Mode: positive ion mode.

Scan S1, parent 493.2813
98.0964=8.6 "C6H12N+"; 100.0756=4.9 "C5H10NO+"; 112.1121=5.2 "C7H14N+"; 119.0492=8.2 "C8H7O+"; 120.0569=6.3 "C8H8O+•"; 155.1178=16.9 "C8H15N2O+"; 214.1912=4.6 "C11H24N3O+"; 229.2020=8.7 "C11H25N4O+"; 251.0699=12.5 "C16H11O3+"; 265.0855=30.0 "C17H13O3+"; 450.2385=5.0 "C26H32N3O4+ loss of C2H5N"; 464.2538=8.1 "C27H34N3O4+ loss of CH3N"; 476.2538=4.7 "C28H34N3O4+ loss of NH3"; 493.2808=100.0 "precursor"
Annotation: Tentatively O=C1C2c3cc(ccc3OC2c2ccc(O)cc2)C2CC(O)=NCCCN1CCCCNCCCN2 or a related isomer (C28H36N4O4, [M+H]+). Estimated probability 0.52. It comes off at 181 s.
Ranked candidates for C28H36N4O4 [M+H]+: O=C1C2c3cc(ccc3OC2c2ccc(O)cc2)C2CC(O)=NCCCN1CCCCNCCCN2, p=35%; O=C1CC2NCCCNCCCCN(CCCN1)C(=O)C=Cc1ccc(O)c(c1)Oc1ccc2cc1, p=12%; O=C1CC2NCCCNCCCCN(CCCN1)C(=O)C1c3c(cccc32)OC1c1ccc(O)cc1, p=11%; O=C1CC2NCCCCNCCCN(CCCN1)C(=O)C1c3cc2ccc3OC1c1ccc(O)cc1, p=6%; not listed, p=36%

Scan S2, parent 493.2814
98.0965=9.3 "C6H12N+"; 100.0757=5.6 "C5H10NO+"; 112.1121=5.3 "C7H14N+"; 119.0492=7.6 "C8H7O+"; 120.0570=5.1 "C8H8O+•"; 155.1180=18.6 "C8H15N2O+"; 229.2025=9.3 "C11H25N4O+"; 251.0703=13.2 "C16H11O3+"; 265.0857=33.0 "C17H13O3+"; 322.1436=5.4 "C20H20NO3+"; 450.2386=5.9 "C26H32N3O4+ loss of C2H5N"; 464.2552=7.4 "C27H34N3O4+ loss of CH3N"; 476.2560=5.4 "C28H34N3O4+ loss of NH3"; 493.2811=100.0 "precursor"
Annotation: Tentatively O=C1C2c3cc(ccc3OC2c2ccc(O)cc2)C2CC(O)=NCCCN1CCCCNCCCN2 or a related isomer (C28H36N4O4, [M+H]+). Class: 2-arylbenzofuran flavonoids. Estimated probability 0.52. It comes off at 175 s.
Ranked candidates for C28H36N4O4 [M+H]+: O=C1C2c3cc(ccc3OC2c2ccc(O)cc2)C2CC(O)=NCCCN1CCCCNCCCN2, p=35%; O=C1CC2NCCCNCCCCN(CCCN1)C(=O)C=Cc1ccc(O)c(c1)Oc1ccc2cc1, p=12%; O=C1CC2NCCCNCCCCN(CCCN1)C(=O)C1c3c(cccc32)OC1c1ccc(O)cc1, p=11%; O=C1CC2NCCCCNCCCN(CCCN1)C(=O)C1c3cc2ccc3OC1c1ccc(O)cc1, p=6%; not listed, p=36%

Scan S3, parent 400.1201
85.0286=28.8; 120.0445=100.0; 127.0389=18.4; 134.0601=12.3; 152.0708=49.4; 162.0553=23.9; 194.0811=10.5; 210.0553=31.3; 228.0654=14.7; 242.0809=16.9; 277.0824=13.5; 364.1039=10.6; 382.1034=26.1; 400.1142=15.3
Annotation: Small ions: 152.0708 C8H10NO2+, 127.0389 C6H7O3+, 85.0286 C4H5O2+. It comes off at 175 s.

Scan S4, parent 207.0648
91.0542=28.8 "C7H7+ benzyl/tropylium"; 119.0492=66.2 "C8H7O+ loss of C3H4O3"; 147.0441=63.6 "C9H7O2+ coumaroyl acylium"; 157.0399=5.1; 166.0499=100.0; 175.0390=94.3 "C10H7O3+ loss of CH4O"; 179.0696=6.3 "C10H11O3+ loss of CO"; 207.0648=31.7 "precursor"
Annotation: Likely Sinapic acid, COc1cc(C=CC(=O)O)cc(OC)c1O (C11H12O5, [M+H-H2O]+). Class: Cinnamic acids and derivatives. Estimated probability 0.90. It comes off at 180 s.
Ranked candidates for C11H12O5 [M+H-H2O]+: Sinapic acid, COc1cc(C=CC(=O)O)cc(OC)c1O, p=90%; not listed, p=10%

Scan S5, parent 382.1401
130.0650=6.1 "C9H8N+"; 144.0811=6.5 "C10H10N+"; 169.0763=15.3 "C11H9N2+"; 170.0600=100.0 "C11H8NO+"; 178.0497=17.6 "C9H8NO3+"; 215.0816=44.7 "C12H11N2O2+"; 291.1123=5.0 "C18H15N2O2+ loss of C2H5NO3"; 309.1228=35.8 "C18H17N2O3+ loss of C2H3NO2"
Annotation: Likely formula C20H19N3O5 ([M+H]+, ion C20H20N3O5+). Estimated probability 0.76. It comes off at 183 s.

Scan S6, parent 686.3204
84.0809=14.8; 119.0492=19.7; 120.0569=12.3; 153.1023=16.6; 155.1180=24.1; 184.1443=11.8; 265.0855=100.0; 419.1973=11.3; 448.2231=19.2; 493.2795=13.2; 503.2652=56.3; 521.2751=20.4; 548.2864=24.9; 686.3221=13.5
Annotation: Small ions: 155.1180 C8H15N2O+, 153.1023 C8H13N2O+, 84.0809 C5H10N+. It comes off at 179 s.

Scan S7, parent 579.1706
85.0285=26.5 "C4H5O2+"; 271.0606=15.7 "C15H11O5+"; 283.0597=91.7 "C16H11O5+"; 295.0586=15.6; 307.0594=13.3 "C18H11O5+"; 309.0750=16.9 "C18H13O5+"; 313.0696=24.9 "C17H13O6+"; 323.0905=18.6 "C19H15O5+"; 337.0703=15.5 "C19H13O6+"; 351.0864=40.8 "C20H15O6+"; 379.0809=77.0; 397.0922=100.0 "C21H17O8+"; 415.1020=77.5 "C21H19O9+"; 433.1134=21.5 "C21H21O10+"
Annotation: Tentatively isovitexin 2''-O-rhamnoside, CC1OC(OC2C(c3c(O)cc4oc(-c5ccc(O)cc5)cc(=O)c4c3O)OC(CO)C(O)C2O)C(O)C(O)C1O or a related isomer (C27H30O14, [M+H]+). Estimated probability 0.69. It comes off at 179 s.

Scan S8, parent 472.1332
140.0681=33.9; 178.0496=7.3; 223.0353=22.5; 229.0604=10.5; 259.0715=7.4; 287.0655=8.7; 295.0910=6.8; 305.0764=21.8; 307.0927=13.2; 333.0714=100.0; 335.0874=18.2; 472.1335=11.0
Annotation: Tentative formulas, best first: C20H23N3NaO9+, score 0.12. It comes off at 179 s.

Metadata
Species: Zea mays, Bacillus subtilis
Instrument: Q-Exactive
Preparation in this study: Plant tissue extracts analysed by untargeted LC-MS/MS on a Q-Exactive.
Material: sprout
Time: time point T3
Study: Corn Time Laps II
Keywords: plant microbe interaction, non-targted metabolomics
